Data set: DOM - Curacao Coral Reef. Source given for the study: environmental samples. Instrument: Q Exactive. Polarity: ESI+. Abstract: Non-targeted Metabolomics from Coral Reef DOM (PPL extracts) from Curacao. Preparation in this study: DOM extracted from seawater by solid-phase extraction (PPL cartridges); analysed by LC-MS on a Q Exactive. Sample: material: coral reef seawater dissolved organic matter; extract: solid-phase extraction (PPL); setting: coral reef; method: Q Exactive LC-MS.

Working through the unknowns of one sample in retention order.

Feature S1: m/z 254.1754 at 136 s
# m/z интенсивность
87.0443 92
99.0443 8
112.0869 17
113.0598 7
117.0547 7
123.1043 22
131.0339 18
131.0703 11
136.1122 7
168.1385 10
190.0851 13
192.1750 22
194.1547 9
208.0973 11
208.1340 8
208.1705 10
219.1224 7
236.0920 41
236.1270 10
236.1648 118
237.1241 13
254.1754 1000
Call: Ion formula probably C14H24NO3+. Estimated probability 0.75.
Annotated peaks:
- 87.0443 C4H7O2+
- 99.0443 C5H7O2+
- 113.0598 C6H9O2+
- 117.0547 C5H9O3+
- 131.0703 C6H11O3+
- 136.1122 C9H14N+
- 168.1385 C10H18NO+
- 192.1750 C13H22N+
- 194.1547 C12H20NO+
- 208.1340 C12H18NO2+
- 208.1705 C13H22NO+
- 236.1648 C14H22NO2+
- 254.1754 C14H24NO3+ (precursor)

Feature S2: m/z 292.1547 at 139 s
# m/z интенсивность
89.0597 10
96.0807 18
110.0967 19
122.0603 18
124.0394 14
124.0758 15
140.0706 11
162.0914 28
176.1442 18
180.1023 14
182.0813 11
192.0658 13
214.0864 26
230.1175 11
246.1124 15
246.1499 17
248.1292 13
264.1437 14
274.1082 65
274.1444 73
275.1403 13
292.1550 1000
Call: C16H22NO4+; most likely C16H21NO4 as [M+H]+. No structure assigned. Estimated probability 0.85.
Annotated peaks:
- 96.0807 C6H10N+
- 110.0967 C7H12N+
- 122.0603 C7H8NO+
- 124.0394 C6H6NO2+
- 124.0758 C7H10NO+
- 140.0706 C7H10NO2+
- 162.0914 C10H12NO+
- 176.1442 C12H18N+
- 180.1023 C10H14NO2+
- 182.0813 C9H12NO3+
- 192.0658 C10H10NO3+
- 214.0864 C13H12NO2+
- 230.1175 C14H16NO2+
- 246.1124 C14H16NO3+
- 246.1499 C15H20NO2+
- 248.1292 C14H18NO3+
- 274.1444 C16H20NO3+
- 292.1550 C16H22NO4+ (precursor)

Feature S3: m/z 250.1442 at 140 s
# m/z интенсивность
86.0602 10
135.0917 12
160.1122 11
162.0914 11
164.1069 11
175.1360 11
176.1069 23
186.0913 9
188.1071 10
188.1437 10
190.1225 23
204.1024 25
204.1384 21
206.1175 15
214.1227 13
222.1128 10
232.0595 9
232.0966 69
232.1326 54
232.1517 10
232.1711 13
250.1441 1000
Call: Ion formula C14H20NO3+; adduct and structure open. Estimated probability 1.00.
Annotated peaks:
- 86.0602 C4H8NO+
- 160.1122 C11H14N+
- 162.0914 C10H12NO+
- 164.1069 C10H14NO+
- 175.1360 C12H17N+•
- 176.1069 C11H14NO+
- 186.0913 C12H12NO+
- 188.1071 C12H14NO+
- 188.1437 C13H18N+
- 190.1225 C12H16NO+
- 204.1024 C12H14NO2+
- 204.1384 C13H18NO+
- 206.1175 C12H16NO2+
- 214.1227 C14H16NO+
- 222.1128 C12H16NO3+
- 232.1326 C14H18NO2+
- 250.1441 C14H20NO3+ (precursor)

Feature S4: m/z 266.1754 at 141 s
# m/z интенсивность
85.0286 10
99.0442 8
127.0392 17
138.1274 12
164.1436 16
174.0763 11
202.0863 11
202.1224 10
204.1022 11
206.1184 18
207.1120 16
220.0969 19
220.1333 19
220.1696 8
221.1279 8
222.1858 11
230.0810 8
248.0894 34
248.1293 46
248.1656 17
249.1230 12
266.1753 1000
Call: Ion formula probably C15H24NO3+. Estimated probability 0.85.
Annotated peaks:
- 85.0286 C4H5O2+
- 99.0442 C5H7O2+
- 127.0392 C6H7O3+
- 138.1274 C9H16N+
- 164.1436 C11H18N+
- 202.1224 C13H16NO+
- 204.1022 C12H14NO2+
- 206.1184 C12H16NO2+
- 220.1333 C13H18NO2+
- 220.1696 C14H22NO+
- 222.1858 C14H24NO+
- 248.1656 C15H22NO2+
- 266.1753 C15H24NO3+ (precursor)

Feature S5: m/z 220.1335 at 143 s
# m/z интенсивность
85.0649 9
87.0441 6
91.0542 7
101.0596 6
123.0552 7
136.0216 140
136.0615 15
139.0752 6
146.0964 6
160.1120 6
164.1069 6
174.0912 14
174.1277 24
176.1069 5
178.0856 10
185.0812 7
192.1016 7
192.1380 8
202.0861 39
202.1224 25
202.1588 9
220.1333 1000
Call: C13H18NO2+; most likely C13H17NO2 as [M+H]+. No structure assigned.

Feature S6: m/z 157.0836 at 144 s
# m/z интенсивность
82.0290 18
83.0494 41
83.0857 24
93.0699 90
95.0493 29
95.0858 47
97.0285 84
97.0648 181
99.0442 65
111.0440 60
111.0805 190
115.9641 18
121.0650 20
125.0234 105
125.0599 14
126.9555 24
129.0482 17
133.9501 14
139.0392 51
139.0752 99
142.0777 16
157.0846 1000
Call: Ion formula probably C6H14NaO3+. Another ion of the same compound would help confirm this.

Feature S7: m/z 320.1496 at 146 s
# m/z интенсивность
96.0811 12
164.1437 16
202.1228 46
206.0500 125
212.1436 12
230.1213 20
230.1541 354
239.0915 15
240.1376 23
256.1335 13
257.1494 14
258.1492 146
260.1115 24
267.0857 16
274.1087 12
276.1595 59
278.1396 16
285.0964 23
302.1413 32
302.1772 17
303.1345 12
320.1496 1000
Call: C17H22NO5+; most likely C17H21NO5 as [M+H]+. No structure assigned. Estimated probability 0.71.
Annotated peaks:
- 164.1437 C11H18N+
- 202.1228 C13H16NO+
- 230.1541 C15H20NO+
- 239.0915 C12H15O5+
- 240.1376 C16H18NO+
- 258.1492 C16H20NO2+
- 276.1595 C16H22NO3+
- 278.1396 C15H20NO4+
- 320.1496 C17H22NO5+ (precursor)

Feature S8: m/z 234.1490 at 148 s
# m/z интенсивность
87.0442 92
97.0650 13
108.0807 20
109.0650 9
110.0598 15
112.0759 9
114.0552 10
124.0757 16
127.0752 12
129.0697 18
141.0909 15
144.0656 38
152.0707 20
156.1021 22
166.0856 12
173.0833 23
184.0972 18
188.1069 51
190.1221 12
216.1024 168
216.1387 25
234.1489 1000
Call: Ion formula C14H20NO2+; adduct and structure open. Estimated probability 0.99.
Annotated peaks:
- 87.0442 C4H7O2+
- 97.0650 C6H9O+
- 108.0807 C7H10N+
- 109.0650 C7H9O+
- 110.0598 C6H8NO+
- 112.0759 C6H10NO+
- 114.0552 C5H8NO2+
- 124.0757 C7H10NO+
- 127.0752 C7H11O2+
- 129.0697 C10H9+
- 141.0909 C8H13O2+
- 152.0707 C8H10NO2+
- 156.1021 C8H14NO2+
- 166.0856 C9H12NO2+
- 173.0833 C11H11NO+•
- 188.1069 C12H14NO+
- 190.1221 C12H16NO+
- 216.1387 C14H18NO+
- 234.1489 C14H20NO2+ (precursor)

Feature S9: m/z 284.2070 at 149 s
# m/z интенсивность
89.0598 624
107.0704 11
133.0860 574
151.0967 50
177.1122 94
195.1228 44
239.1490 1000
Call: [M+NH4]+ of C12H26O6; best candidate, uncertain: 3,6,9,12,15-Pentaoxaheptadecan-1-ol, CCOCCOCCOCCOCCOCCO. Class: Organooxygen compounds. Estimated probability 0.55.
Annotated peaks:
- 89.0598 C4H9O2+
- 133.0860 C6H13O3+
- 151.0967 C6H15O4+
- 195.1228 C8H19O5+
- 239.1490 C10H23O6+
Structure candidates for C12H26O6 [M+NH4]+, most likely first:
- 3,6,9,12,15-Pentaoxaheptadecan-1-ol, CCOCCOCCOCCOCCOCCO, p=55%
- something else, p=45%

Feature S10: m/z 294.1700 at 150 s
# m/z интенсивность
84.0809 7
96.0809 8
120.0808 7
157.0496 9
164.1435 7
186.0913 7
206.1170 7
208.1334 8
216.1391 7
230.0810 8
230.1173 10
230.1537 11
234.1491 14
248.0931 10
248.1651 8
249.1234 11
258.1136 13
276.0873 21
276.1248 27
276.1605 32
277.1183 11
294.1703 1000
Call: Ion formula probably C16H24NO4+. Estimated probability 0.66.
Annotated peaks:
- 84.0809 C5H10N+
- 96.0809 C6H10N+
- 120.0808 C8H10N+
- 157.0496 C7H9O4+
- 164.1435 C11H18N+
- 206.1170 C12H16NO2+
- 208.1334 C12H18NO2+
- 216.1391 C14H18NO+
- 230.1173 C14H16NO2+
- 230.1537 C15H20NO+
- 234.1491 C14H20NO2+
- 248.1651 C15H22NO2+
- 276.1605 C16H22NO3+
- 294.1703 C16H24NO4+ (precursor)

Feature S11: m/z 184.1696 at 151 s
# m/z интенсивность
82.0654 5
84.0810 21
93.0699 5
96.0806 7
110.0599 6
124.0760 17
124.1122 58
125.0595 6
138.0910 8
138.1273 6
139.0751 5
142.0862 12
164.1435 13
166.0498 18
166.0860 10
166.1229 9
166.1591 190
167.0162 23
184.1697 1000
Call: C11H22NO+; most likely C11H21NO as [M+H]+. No structure assigned. Estimated probability 0.85.
Annotated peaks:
- 84.0810 C5H10N+
- 124.1122 C8H14N+
- 166.1591 C11H20N+
- 184.1697 C11H22NO+ (precursor)

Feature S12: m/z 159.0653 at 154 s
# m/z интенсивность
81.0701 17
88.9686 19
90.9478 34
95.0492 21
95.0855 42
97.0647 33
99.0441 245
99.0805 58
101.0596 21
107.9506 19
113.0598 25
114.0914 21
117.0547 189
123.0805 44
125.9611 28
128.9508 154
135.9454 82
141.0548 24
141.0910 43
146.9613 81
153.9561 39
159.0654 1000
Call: C7H11O4+; most likely C7H10O4 as [M+H]+. No structure assigned. Estimated probability 0.86.
Annotated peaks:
- 81.0701 C6H9+
- 95.0492 C6H7O+
- 97.0647 C6H9O+
- 99.0441 C5H7O2+
- 101.0596 C5H9O2+
- 113.0598 C6H9O2+
- 117.0547 C5H9O3+
- 141.0548 C7H9O3+
- 159.0654 C7H11O4+ (precursor)

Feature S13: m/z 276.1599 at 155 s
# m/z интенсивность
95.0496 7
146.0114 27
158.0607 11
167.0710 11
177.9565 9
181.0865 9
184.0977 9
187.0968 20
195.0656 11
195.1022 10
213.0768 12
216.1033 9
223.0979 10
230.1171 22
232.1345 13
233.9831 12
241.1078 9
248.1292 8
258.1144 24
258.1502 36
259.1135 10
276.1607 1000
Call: C16H22NO3+; most likely C16H21NO3 as [M+H]+. No structure assigned.

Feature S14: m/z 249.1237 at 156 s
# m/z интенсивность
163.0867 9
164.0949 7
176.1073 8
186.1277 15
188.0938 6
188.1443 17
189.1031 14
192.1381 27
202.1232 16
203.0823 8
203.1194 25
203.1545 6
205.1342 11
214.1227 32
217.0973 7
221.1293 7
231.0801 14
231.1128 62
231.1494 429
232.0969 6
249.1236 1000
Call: Ion formula C13H17N2O3+; adduct and structure open.

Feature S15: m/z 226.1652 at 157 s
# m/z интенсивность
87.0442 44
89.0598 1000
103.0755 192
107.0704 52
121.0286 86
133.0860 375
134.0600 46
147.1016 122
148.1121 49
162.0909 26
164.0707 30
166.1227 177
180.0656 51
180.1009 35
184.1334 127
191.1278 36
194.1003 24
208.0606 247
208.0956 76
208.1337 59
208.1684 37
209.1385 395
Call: [M+NH4]+ of C9H20O5; best candidate, uncertain: COCCOCCOCCOCCO. Estimated probability 0.66.
Annotated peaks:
- 87.0442 C4H7O2+
- 89.0598 C4H9O2+
- 103.0755 C5H11O2+
- 107.0704 C4H11O3+
- 133.0860 C6H13O3+
- 147.1016 C7H15O3+
- 209.1385 C9H21O5+
Structure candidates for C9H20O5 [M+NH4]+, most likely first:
- COCCOCCOCCOCCO, p=66%
- something else, p=34%

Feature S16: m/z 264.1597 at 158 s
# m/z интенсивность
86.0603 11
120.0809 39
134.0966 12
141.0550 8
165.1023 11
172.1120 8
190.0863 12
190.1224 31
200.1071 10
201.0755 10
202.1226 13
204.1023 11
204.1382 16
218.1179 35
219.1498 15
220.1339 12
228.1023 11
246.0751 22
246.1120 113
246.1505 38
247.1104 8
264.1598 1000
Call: Ion formula C15H22NO3+; adduct and structure open.

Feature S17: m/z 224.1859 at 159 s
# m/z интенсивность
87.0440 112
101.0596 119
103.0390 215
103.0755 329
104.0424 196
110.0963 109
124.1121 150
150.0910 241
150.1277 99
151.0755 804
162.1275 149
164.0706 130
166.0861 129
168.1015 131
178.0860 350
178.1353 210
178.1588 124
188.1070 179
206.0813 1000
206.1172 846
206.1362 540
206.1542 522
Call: Ion formula probably C10H26NO4+. The call may need more than this one scan.

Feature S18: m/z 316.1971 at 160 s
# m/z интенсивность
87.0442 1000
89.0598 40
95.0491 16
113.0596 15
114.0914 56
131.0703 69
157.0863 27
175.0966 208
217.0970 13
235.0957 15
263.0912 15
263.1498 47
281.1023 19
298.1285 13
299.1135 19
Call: Ion formula probably C12H30NO8+. Estimated probability 0.66.
Annotated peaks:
- 87.0442 C4H7O2+
- 89.0598 C4H9O2+
- 131.0703 C6H11O3+
- 263.1498 C12H23O6+

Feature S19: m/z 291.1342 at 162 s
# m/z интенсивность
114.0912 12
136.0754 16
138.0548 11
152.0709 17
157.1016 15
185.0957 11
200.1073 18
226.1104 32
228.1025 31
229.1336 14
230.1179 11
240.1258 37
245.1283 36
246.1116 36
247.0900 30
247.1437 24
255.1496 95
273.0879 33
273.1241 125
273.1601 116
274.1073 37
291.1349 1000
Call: Ion formula probably C15H19N2O4+. Estimated probability 0.65.
Annotated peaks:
- 114.0912 C6H12NO+
- 136.0754 C8H10NO+
- 138.0548 C7H8NO2+
- 152.0709 C8H10NO2+
- 157.1016 C12H13+
- 185.0957 C13H13O+
- 200.1073 C13H14NO+
- 226.1104 C14H14N2O+•
- 228.1025 C14H14NO2+
- 229.1336 C14H17N2O+
- 230.1179 C14H16NO2+
- 245.1283 C14H17N2O2+
- 246.1116 C14H16NO3+
- 247.1437 C14H19N2O2+
- 273.1241 C15H17N2O3+
- 274.1073 C15H16NO4+
- 291.1349 C15H19N2O4+ (precursor)

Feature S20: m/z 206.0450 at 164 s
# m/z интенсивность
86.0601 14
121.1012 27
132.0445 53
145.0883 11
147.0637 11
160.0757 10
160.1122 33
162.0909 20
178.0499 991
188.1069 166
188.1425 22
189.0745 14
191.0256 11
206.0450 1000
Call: Ion formula probably C10H8NO4+. The call may need more than this one scan. Estimated probability 0.68.
Annotated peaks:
- 132.0445 C8H6NO+
- 178.0499 C9H8NO3+
- 206.0450 C10H8NO4+ (precursor)
Structure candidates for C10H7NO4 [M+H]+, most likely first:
- xanthurenic acid, O=C(O)c1cc(O)c2cccc(O)c2n1, p=36%
- 6-hydroxykynurenic acid, O=C(O)c1cc(=O)c2cc(O)ccc2[nH]1, p=3%
- something else, p=61%

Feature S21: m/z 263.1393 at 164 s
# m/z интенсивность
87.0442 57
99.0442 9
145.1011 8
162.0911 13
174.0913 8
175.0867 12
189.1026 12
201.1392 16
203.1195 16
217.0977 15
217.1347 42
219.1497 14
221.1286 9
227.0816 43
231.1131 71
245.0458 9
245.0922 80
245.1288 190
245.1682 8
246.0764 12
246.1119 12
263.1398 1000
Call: Ion formula probably C14H19N2O3+. Estimated probability 0.75.
Annotated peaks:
- 87.0442 C4H7O2+
- 99.0442 C5H7O2+
- 145.1011 C11H13+
- 162.0911 C10H12NO+
- 174.0913 C11H12NO+
- 175.0867 C10H11N2O+
- 189.1026 C11H13N2O+
- 201.1392 C13H17N2+
- 217.0977 C12H13N2O2+
- 219.1497 C13H19N2O+
- 221.1286 C12H17N2O2+
- 231.1131 C13H15N2O2+
- 245.1288 C14H17N2O2+
- 246.1119 C14H16NO3+
- 263.1398 C14H19N2O3+ (precursor)

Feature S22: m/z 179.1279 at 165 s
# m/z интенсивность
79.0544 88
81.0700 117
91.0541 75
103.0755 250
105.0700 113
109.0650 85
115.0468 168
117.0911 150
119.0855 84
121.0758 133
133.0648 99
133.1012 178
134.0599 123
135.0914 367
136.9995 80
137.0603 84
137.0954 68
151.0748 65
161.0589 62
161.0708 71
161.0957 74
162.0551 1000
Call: C8H19O4+; most likely C8H18O4 as [M+H]+. No structure assigned.
